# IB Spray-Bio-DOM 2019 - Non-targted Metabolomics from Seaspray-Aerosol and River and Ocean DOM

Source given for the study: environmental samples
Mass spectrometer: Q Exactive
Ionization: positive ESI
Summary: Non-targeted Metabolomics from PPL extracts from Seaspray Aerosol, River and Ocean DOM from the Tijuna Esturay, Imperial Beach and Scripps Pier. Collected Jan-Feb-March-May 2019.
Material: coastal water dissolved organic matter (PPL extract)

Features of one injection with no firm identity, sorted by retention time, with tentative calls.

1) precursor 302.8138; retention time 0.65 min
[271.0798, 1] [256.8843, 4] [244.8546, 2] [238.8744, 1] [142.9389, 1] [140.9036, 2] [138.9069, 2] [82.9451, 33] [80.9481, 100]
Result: Reads as inorganic or metal-containing ion.

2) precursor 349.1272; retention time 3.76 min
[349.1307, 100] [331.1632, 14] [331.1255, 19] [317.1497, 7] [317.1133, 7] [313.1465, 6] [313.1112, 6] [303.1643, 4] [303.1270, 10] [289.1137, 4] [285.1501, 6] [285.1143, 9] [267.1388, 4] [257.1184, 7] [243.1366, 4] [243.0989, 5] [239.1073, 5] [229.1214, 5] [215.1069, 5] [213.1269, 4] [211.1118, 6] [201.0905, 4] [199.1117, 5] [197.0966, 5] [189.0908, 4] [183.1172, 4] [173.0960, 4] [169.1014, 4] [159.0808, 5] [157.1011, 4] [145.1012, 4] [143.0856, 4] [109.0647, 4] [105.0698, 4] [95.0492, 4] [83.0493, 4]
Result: Losses from the precursor: C6H8O6 to 173.0960. Low-mass fragments fit 169.1014 C13H13+, 157.1011 C12H13+, 145.1012 C11H13+, 143.0856 C11H11+, 109.0647 C7H9O+, 105.0698 C8H9+, 95.0492 C6H7O+, 83.0493 C5H7O+.

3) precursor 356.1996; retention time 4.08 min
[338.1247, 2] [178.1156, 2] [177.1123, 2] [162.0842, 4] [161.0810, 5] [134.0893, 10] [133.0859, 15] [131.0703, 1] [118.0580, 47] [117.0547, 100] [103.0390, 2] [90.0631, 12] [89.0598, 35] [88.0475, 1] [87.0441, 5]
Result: C15H31O9+; most likely C15H30O9 as [M+H]+. No structure assigned. The selected precursor is its M+1 isotope peak.

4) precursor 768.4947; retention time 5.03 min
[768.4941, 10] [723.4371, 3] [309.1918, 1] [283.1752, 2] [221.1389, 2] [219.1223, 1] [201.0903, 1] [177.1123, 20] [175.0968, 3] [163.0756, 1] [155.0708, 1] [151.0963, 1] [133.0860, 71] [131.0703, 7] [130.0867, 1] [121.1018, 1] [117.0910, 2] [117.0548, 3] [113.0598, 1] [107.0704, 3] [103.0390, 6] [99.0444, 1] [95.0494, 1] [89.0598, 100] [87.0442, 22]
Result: C34H74NO17+; most likely C34H70O17 as [M+NH4]+. No structure assigned. Class: Organooxygen compounds.
Annotated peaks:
- 768.4941 = precursor
- 177.1123 = C8H17O4+
- 131.0703 = C6H11O3+
- 103.0390 = C4H7O3+
- 89.0598 = C4H9O2+
- 87.0442 = C4H7O2+
Ranked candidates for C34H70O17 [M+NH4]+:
- 0.07 CCC(CO)(COCCOCCOCCOCCOCCOCCOCCO)COCCOCCOCCOCCOCCOCCOCCO (in silico)
- 0.04 CCC(COCCOCCOCCOCCO)(COCCOCCOCCOCCOCCO)COCCOCCOCCOCCOCCO (in silico)
- 0.89 something else

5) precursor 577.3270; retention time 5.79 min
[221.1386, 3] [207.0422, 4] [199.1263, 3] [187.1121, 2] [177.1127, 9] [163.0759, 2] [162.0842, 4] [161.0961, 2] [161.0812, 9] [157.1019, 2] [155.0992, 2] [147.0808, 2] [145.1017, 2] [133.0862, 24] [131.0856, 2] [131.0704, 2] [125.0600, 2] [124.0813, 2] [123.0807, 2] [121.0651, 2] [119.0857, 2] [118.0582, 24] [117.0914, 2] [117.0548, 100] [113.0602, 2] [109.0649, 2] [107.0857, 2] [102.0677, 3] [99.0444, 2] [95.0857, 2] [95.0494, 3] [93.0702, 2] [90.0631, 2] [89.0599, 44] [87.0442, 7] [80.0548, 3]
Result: Ion formula probably C24H50NO14+. The selected precursor is its M+1 isotope peak.

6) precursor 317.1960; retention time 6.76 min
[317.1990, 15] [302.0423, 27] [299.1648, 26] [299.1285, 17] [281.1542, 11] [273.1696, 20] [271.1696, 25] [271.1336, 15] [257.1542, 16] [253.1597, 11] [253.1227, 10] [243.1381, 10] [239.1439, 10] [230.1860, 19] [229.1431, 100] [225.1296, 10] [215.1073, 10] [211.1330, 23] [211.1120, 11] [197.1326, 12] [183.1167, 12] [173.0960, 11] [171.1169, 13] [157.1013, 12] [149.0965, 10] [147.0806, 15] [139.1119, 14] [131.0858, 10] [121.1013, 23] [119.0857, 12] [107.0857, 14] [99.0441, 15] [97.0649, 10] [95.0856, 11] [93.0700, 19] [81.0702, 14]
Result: Ion formula probably C16H29O6+.
Annotated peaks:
- 317.1990 = precursor
- 273.1696 = C14H25O5+ (C2H4O lost)
- 229.1431 = C12H21O4+ (C4H8O2 lost)
- 215.1073 = C14H15O2+
- 211.1330 = C12H19O3+
- 197.1326 = C15H17+
- 183.1167 = C14H15+
- 173.0960 = C12H13O+
- 171.1169 = C13H15+
- 157.1013 = C12H13+
- 149.0965 = C10H13O+
- 147.0806 = C10H11O+
- 139.1119 = C9H15O+
- 131.0858 = C10H11+
- 121.1013 = C9H13+
- 119.0857 = C9H11+
- 107.0857 = C8H11+
- 99.0441 = C5H7O2+
- 97.0649 = C6H9O+
- 95.0856 = C7H11+
- 93.0700 = C7H9+
- 81.0702 = C6H9+

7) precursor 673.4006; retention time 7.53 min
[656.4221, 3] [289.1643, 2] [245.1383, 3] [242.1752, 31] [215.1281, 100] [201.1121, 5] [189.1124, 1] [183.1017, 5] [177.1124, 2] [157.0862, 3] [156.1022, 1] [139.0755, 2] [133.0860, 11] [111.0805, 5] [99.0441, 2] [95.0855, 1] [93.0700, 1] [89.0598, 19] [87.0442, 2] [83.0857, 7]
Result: Ion formula probably C31H61O15+. Another ion of the same compound would help confirm this.
Annotated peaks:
- 215.1281 = C11H19O4+
- 201.1121 = C10H17O4+
- 183.1017 = C10H15O3+
- 111.0805 = C7H11O+
- 89.0598 = C4H9O2+
- 83.0857 = C6H11+

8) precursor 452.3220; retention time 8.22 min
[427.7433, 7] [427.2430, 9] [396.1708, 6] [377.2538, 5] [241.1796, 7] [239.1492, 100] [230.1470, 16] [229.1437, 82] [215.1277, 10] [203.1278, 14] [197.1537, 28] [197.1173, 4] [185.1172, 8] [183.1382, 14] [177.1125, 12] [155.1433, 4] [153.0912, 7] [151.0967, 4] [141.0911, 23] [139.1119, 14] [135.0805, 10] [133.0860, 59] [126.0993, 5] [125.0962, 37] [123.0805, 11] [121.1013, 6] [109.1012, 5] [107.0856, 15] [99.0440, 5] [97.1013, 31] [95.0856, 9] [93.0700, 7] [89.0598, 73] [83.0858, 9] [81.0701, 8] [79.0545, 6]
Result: Ion formula probably C22H46NO8+.
Annotated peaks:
- 377.2538 = C19H37O7+ (C3H9NO lost)
- 241.1796 = C14H25O3+
- 239.1492 = C10H23O6+
- 229.1437 = C12H21O4+
- 215.1277 = C11H19O4+
- 203.1278 = C10H19O4+
- 197.1537 = C12H21O2+
- 197.1173 = C11H17O3+
- 185.1172 = C10H17O3+
- 183.1382 = C11H19O2+
- 177.1125 = C8H17O4+
- 155.1433 = C10H19O+
- 153.0912 = C9H13O2+
- 151.0967 = C6H15O4+
- 141.0911 = C8H13O2+
- 139.1119 = C9H15O+
- 135.0805 = C9H11O+
- 125.0962 = C8H13O+
- 123.0805 = C8H11O+
- 121.1013 = C9H13+
- 109.1012 = C8H13+
- 107.0856 = C8H11+
- 99.0440 = C5H7O2+
- 97.1013 = C7H13+
- 95.0856 = C7H11+
- 93.0700 = C7H9+
- 89.0598 = C4H9O2+
- 83.0858 = C6H11+
- 81.0701 = C6H9+
- 79.0545 = C6H7+

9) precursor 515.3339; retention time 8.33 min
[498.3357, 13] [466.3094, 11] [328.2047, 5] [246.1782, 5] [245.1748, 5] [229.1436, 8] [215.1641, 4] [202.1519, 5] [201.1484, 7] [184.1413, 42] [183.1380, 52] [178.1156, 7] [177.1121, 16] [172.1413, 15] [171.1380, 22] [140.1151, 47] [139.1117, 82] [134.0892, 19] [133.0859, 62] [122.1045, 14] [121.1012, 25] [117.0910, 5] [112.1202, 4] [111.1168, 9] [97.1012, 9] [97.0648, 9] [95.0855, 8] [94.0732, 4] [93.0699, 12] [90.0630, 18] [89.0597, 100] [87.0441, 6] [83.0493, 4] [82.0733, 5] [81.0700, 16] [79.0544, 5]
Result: Low-mass fragments fit 171.1380 C10H19O2+, 139.1117 C9H15O+, 121.1012 C9H13+, 117.0910 C6H13O2+, 111.1168 C8H15+, 97.1012 C7H13+, 97.0648 C6H9O+, 95.0855 C7H11+, 93.0699 C7H9+, 89.0597 C4H9O2+, 87.0441 C4H7O2+, 81.0700 C6H9+. Commonly read as 89.0597 (polyethylene glycol unit), though other structures fit. Candidate ion formulas, none certain: C24H52O9P+ (score 0.17, explains 64%).

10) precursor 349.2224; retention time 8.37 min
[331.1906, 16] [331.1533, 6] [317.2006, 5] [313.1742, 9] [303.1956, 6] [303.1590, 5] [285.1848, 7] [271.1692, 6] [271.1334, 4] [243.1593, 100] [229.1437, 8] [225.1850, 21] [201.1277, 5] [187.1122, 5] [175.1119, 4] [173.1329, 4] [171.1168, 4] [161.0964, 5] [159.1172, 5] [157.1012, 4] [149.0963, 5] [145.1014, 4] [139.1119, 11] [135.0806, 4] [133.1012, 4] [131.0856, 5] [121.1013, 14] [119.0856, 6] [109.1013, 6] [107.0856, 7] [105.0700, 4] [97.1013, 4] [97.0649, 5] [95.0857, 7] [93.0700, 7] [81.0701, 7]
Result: Low-mass fragments fit 149.0963 C10H13O+, 139.1119 C9H15O+, 121.1013 C9H13+, 119.0856 C9H11+, 109.1013 C8H13+, 107.0856 C8H11+, 95.0857 C7H11+, 93.0700 C7H9+, 81.0701 C6H9+. Candidate ion formulas, none certain: C17H33O7+ (score 0.43, explains 70%).

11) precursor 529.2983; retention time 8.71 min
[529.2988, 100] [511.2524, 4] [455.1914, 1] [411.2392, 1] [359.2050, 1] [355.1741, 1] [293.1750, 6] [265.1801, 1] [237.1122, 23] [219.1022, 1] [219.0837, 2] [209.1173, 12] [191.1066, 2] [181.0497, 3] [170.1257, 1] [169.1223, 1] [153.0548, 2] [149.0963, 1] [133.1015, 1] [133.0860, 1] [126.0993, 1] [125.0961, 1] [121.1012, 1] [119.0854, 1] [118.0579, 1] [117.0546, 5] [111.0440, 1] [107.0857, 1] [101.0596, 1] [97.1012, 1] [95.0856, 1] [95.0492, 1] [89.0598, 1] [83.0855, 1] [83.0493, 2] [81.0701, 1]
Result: C25H46NaO10+; most likely C25H46O10 as [M+Na]+. No structure assigned. Another ion of the same compound would help confirm this.
Annotated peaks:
- 529.2988 = precursor
- 411.2392 = C22H35O7+
- 237.1122 = C13H17O4+
- 219.1022 = C13H15O3+
- 219.0837 = C7H16NaO6+
- 209.1173 = C12H17O3+
- 191.1066 = C12H15O2+
- 181.0497 = C9H9O4+
- 169.1223 = C10H17O2+
- 153.0548 = C8H9O3+
- 125.0961 = C8H13O+
- 117.0546 = C5H9O3+
- 111.0440 = C6H7O2+
- 97.1012 = C7H13+
- 83.0493 = C5H7O+

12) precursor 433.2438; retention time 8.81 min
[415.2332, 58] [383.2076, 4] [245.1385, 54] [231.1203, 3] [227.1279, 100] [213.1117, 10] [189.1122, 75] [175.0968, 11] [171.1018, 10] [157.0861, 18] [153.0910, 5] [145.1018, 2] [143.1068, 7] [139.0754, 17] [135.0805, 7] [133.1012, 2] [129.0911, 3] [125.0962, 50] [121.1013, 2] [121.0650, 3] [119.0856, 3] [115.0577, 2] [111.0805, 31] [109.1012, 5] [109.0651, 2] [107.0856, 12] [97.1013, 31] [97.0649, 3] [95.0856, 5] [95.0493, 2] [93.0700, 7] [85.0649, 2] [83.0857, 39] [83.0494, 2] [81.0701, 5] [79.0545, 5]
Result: Probably not a sample metabolite as such: magnesium adduct ion, MgC18H39N3O5S+.

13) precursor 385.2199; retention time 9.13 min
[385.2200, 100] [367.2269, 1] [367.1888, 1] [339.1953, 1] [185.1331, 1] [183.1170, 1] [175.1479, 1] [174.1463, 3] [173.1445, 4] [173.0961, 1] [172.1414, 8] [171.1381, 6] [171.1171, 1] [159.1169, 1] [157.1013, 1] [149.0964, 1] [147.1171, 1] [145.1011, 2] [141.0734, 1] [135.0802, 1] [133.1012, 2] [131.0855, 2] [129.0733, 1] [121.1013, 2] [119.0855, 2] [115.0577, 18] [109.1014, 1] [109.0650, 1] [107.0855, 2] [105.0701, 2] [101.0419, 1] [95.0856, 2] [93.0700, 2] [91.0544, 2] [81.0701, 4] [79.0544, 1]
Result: Low-mass fragments fit 171.1381 C10H19O2+, 171.1171 C13H15+, 159.1169 C12H15+, 147.1171 C11H15+, 145.1011 C11H13+, 135.0802 C9H11O+, 131.0855 C10H11+, 121.1013 C9H13+, 119.0855 C9H11+, 109.1014 C8H13+, 109.0650 C7H9O+, 107.0855 C8H11+, 105.0701 C8H9+, 95.0856 C7H11+, 93.0700 C7H9+, 91.0544 C7H7+, 81.0701 C6H9+, 79.0544 C6H7+.

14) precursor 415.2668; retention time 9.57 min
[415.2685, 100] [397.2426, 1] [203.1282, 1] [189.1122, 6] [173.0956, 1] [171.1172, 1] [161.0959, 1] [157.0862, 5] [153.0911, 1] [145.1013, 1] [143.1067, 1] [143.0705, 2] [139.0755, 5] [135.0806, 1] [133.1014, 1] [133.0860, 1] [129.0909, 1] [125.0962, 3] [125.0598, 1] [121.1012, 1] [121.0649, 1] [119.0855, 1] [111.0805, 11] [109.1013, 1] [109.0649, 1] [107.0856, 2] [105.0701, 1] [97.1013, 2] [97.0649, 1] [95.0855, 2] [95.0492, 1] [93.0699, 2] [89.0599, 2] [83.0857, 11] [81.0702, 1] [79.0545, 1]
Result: Low-mass fragments fit 157.0862 C8H13O3+, 153.0911 C9H13O2+, 145.1013 C11H13+, 143.1067 C8H15O2+, 143.0705 C7H11O3+, 139.0755 C8H11O2+, 135.0806 C9H11O+, 129.0909 C7H13O2+, 125.0962 C8H13O+, 125.0598 C7H9O2+, 121.1012 C9H13+, 121.0649 C8H9O+, 119.0855 C9H11+, 111.0805 C7H11O+, 109.1013 C8H13+, 109.0649 C7H9O+, 107.0856 C8H11+, 105.0701 C8H9+, 97.1013 C7H13+, 97.0649 C6H9O+, 95.0855 C7H11+, 95.0492 C6H7O+, 93.0699 C7H9+, 89.0599 C4H9O2+, 83.0857 C6H11+, 81.0702 C6H9+, 79.0545 C6H7+. Commonly read as 89.0599 (polyethylene glycol unit), though other structures fit.

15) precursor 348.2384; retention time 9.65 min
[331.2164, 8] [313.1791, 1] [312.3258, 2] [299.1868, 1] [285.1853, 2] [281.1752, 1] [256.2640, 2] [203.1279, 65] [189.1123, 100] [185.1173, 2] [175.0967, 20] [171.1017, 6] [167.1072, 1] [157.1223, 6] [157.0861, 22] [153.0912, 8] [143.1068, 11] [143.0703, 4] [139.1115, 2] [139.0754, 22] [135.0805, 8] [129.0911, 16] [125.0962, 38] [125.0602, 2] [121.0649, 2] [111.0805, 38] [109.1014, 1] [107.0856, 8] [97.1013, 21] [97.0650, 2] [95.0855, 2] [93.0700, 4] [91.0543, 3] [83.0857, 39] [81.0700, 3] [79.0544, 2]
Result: C17H34NO6+; most likely C17H30O6 as [M+NH4]+. No structure assigned. Class: Fatty Acyls.
Annotated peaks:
- 203.1279 = C10H19O4+
- 189.1123 = C9H17O4+
- 175.0967 = C8H15O4+
- 171.1017 = C9H15O3+
- 157.1223 = C9H17O2+
- 157.0861 = C8H13O3+
- 153.0912 = C9H13O2+
- 143.1068 = C8H15O2+
- 143.0703 = C7H11O3+
- 139.0754 = C8H11O2+
- 135.0805 = C9H11O+
- 129.0911 = C7H13O2+
- 125.0962 = C8H13O+
- 111.0805 = C7H11O+
- 107.0856 = C8H11+
- 97.1013 = C7H13+
- 83.0857 = C6H11+
Ranked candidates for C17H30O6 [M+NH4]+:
- 0.11 O=C(O)CCCCCCCOC(=O)CCCCCCCC(=O)O (in silico)
- 0.89 something else

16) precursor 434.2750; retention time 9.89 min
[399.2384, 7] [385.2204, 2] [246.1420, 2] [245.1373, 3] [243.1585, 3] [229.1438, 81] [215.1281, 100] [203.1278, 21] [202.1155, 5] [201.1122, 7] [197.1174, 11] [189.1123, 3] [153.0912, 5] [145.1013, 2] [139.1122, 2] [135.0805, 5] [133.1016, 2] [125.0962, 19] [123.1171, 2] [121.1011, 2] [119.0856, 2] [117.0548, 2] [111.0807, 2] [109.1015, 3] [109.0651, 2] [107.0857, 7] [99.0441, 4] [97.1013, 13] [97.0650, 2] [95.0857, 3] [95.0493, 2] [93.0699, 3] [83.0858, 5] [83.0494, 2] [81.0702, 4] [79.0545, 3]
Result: Tentatively 10-(9-carboxynonanoyloxymethoxy)-10-oxodecanoic acid, O=C(O)CCCCCCCCC(=O)OCOC(=O)CCCCCCCCC(=O)O or a related isomer (C21H36O8, [M+NH4]+).
Annotated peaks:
- 399.2384 = C21H35O7+ (H2O + NH3 lost)
- 229.1438 = C12H21O4+
- 215.1281 = C11H19O4+
- 203.1278 = C10H19O4+
- 201.1122 = C10H17O4+
- 197.1174 = C11H17O3+
- 153.0912 = C9H13O2+
- 135.0805 = C9H11O+
- 125.0962 = C8H13O+
- 107.0857 = C8H11+
- 97.1013 = C7H13+
- 83.0858 = C6H11+
- 81.0702 = C6H9+
